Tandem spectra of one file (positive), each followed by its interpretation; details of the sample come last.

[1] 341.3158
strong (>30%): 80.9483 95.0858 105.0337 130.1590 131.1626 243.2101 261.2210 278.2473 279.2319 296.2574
Ion formula probably C20H41N2O2+. Another ion of the same compound would help confirm this. RT = 74 s Collision energy 25.

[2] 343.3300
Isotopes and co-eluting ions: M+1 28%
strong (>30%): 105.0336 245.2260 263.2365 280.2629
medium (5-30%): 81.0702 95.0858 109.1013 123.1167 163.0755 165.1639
Small ions: 123.1167 C9H15+, 109.1013 C8H13+, 95.0858 C7H11+, 81.0702 C6H9+. No confident formula. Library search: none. RT = 76 s Collision energy 25.

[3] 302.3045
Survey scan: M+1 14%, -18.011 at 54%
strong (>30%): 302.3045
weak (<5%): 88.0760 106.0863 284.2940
Composition C18H40NO2+; not identified further. RT = 77 s Collision energy 25.

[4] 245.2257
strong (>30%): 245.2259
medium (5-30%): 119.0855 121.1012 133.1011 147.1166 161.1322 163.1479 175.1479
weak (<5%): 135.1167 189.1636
Losses from the precursor: C4H8 to 189.1636. Small ions: 163.1479 C12H19+, 161.1322 C12H17+, 147.1166 C11H15+, 135.1167 C10H15+, 133.1011 C10H13+, 121.1012 C9H13+, 119.0855 C9H11+. No confident formula. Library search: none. The spectrum may be mixed. RT = 80 s Collision energy 25.

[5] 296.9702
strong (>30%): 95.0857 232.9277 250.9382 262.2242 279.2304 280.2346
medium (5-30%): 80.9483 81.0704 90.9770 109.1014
Small ions: 95.0857 C7H11+, 81.0704 C6H9+. No confident formula. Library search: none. RT = 82 s Collision energy 25.

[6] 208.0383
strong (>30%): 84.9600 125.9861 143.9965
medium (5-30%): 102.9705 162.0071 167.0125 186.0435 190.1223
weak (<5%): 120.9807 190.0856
Reads as calcium adduct ion (CaC7H10N3O2+). RT = 82 s Collision energy 25.

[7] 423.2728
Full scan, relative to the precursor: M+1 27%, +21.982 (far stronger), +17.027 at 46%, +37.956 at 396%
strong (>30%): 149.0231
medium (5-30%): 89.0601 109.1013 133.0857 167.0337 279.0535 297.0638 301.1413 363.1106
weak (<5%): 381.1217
Ion formula probably C24H39O6+. RT = 88 s Collision energy 25.
Peak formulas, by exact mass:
109.1013 = C8H13+
149.0231 = C8H5O3+
167.0337 = C8H7O4+

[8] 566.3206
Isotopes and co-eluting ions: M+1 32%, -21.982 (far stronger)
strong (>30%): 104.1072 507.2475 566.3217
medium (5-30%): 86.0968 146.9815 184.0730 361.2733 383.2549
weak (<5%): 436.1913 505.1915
Probably LPC 20:4, C28H50NO7P, as [M+Na]+. RT = 88 s Collision energy 25.
Peak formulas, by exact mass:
86.0968 = C5H12N+
104.1072 = C5H14NO+
146.9815 = C2H5NaO4P+
361.2733 = C23H37O3+
507.2475 = C25H41NaO7P+ (C3H9N lost)
566.3217 = C28H50NNaO7P+ (precursor)

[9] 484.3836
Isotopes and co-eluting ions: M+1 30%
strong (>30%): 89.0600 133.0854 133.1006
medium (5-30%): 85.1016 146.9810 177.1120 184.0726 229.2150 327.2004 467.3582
[M+NH4]+ of C24H50O8; a weak lead is CCCCCCCCCCOCCOCCOCCOCCOCCOCCOCCO or something close to it. Likely class: Organooxygen compounds. RT = 88 s Collision energy 25.
Ranked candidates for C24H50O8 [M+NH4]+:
CCCCCCCCCCOCCOCCOCCOCCOCCOCCOCCO 0.59
none of these 0.41
Peak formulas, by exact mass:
85.1016 = C6H13+
89.0600 = C4H9O2+
133.0854 = C6H13O3+
133.1006 = C10H13+
177.1120 = C8H17O4+
184.0726 = C9H12O4+•
467.3582 = C24H51O8+ (NH3 lost)

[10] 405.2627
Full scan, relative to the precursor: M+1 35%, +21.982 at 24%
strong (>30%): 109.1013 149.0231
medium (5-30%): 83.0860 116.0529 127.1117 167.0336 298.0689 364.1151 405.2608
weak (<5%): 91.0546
Composition C24H37O5+; not identified further. This scan alone may not settle the call. RT = 89 s Collision energy 25.
Peak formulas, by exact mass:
83.0860 = C6H11+
91.0546 = C7H7+
109.1013 = C8H13+
127.1117 = C8H15O+
149.0231 = C8H5O3+
167.0336 = C8H7O4+
405.2608 = C24H37O5+ (precursor)

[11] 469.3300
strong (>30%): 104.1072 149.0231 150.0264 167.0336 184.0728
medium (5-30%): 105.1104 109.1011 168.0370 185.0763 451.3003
Ion formula probably C23H51NO4PS+. What was isolated is the M+1 isotope of that ion. RT = 90 s Collision energy 25.

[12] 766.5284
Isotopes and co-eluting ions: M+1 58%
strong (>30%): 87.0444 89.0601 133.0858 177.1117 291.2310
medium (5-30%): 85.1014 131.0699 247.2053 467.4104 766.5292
[M+NH4]+ of C39H72O13; a weak lead is CCCCCCCCCc1ccc(OCCOCCOCCOCCOCCOCCOCCOCCOCCOCCOCCOCCO)cc1 or something close to it. RT = 91 s Collision energy 25.
Ranked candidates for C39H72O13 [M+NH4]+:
CCCCCCCCCc1ccc(OCCOCCOCCOCCOCCOCCOCCOCCOCCOCCOCCOCCO)cc1 0.33
CCCCCCC(C)(C)c1ccc(OCCOCCOCCOCCOCCOCCOCCOCCOCCOCCOCCOCCO)cc1 0.04
none of these 0.63
Peak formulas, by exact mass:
85.1014 = C6H13+
87.0444 = C4H7O2+
89.0601 = C4H9O2+
131.0699 = C6H11O3+
133.0858 = C6H13O3+
177.1117 = C8H17O4+
247.2053 = C17H27O+
467.4104 = C29H55O4+
766.5292 = C39H76NO13+ (precursor)

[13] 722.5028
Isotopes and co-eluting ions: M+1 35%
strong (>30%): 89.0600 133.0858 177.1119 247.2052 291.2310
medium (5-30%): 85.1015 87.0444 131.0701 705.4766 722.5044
[M+NH4]+ of C37H68O12; a weak lead is CCCCCCCCCc1ccc(OCCOCCOCCOCCOCCOCCOCCOCCOCCOCCOCCO)cc1 or something close to it. RT = 91 s Collision energy 25.
Ranked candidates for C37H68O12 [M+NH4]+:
CCCCCCCCCc1ccc(OCCOCCOCCOCCOCCOCCOCCOCCOCCOCCOCCO)cc1 0.37
CCCCCCC(C)(C)c1ccc(OCCOCCOCCOCCOCCOCCOCCOCCOCCOCCOCCO)cc1 0.11
CCC(C)CCC(CC)c1ccc(OCCOCCOCCOCCOCCOCCOCCOCCOCCOCCOCCO)cc1 0.06
none of these 0.46
Peak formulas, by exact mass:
85.1015 = C6H13+
87.0444 = C4H7O2+
89.0600 = C4H9O2+
131.0701 = C6H11O3+
133.0858 = C6H13O3+
177.1119 = C8H17O4+
247.2052 = C17H27O+
722.5044 = C37H72NO12+ (precursor)

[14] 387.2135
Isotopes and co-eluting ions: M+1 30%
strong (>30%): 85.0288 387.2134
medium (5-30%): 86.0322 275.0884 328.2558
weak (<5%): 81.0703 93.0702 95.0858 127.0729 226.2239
Ion formula probably C16H36O8P+. The call may need more than this one scan. RT = 94 s Collision energy 25.
Ranked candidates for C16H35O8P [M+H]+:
CCCCOCCOP(=O)(OCCOCCO)OCCOCCCC (in silico) 0.13
none of these 0.87
Peak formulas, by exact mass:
81.0703 = C6H9+
85.0288 = C4H5O2+
93.0702 = C7H9+
95.0858 = C7H11+
275.0884 = C8H20O8P+
387.2134 = C16H36O8P+ (precursor)

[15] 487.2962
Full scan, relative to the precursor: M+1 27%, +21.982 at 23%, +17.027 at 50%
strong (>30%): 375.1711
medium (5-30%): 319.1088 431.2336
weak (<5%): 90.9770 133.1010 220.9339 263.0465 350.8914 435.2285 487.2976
[M+H]+ of C29H43O4P; best candidate, uncertain: CC(C)(C)c1cc2c(c(C(C)(C)C)c1)OP(=O)(O)Oc1c(cc(C(C)(C)C)cc1C(C)(C)C)C2. Likely class: Organic phosphoric acids and derivatives. RT = 94 s Collision energy 25.
Ranked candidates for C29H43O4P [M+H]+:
CC(C)(C)c1cc2c(c(C(C)(C)C)c1)OP(=O)(O)Oc1c(cc(C(C)(C)C)cc1C(C)(C)C)C2 0.53
CC(C)(C)c1ccc2c(C(C)(C)C)c1Cc1c(C(C)(C)C)ccc(c1C(C)(C)C)OP(=O)(O)O2 0.04
COP1(=O)Oc2c(cc(C(C)(C)C)cc2C(C)(C)C)-c2cc(C(C)(C)C)cc(C(C)(C)C)c2O1 0.04
CC(C)(C)c1cc2c(c(C(C)(C)C)c1)Cc1c(cc(C(C)(C)C)cc1C(C)(C)C)OP(=O)(O)O2 0.04
none of these 0.35
Peak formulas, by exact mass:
319.1088 = C17H20O4P+
375.1711 = C21H28O4P+
431.2336 = C25H36O4P+ (C4H8 lost)
487.2976 = C29H44O4P+ (precursor)

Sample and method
Organism: Homo sapiens
Acquired on: ABI Sciex 6600 TripleTOF
Genotype: wild type
Material: Cultured cells
Strain: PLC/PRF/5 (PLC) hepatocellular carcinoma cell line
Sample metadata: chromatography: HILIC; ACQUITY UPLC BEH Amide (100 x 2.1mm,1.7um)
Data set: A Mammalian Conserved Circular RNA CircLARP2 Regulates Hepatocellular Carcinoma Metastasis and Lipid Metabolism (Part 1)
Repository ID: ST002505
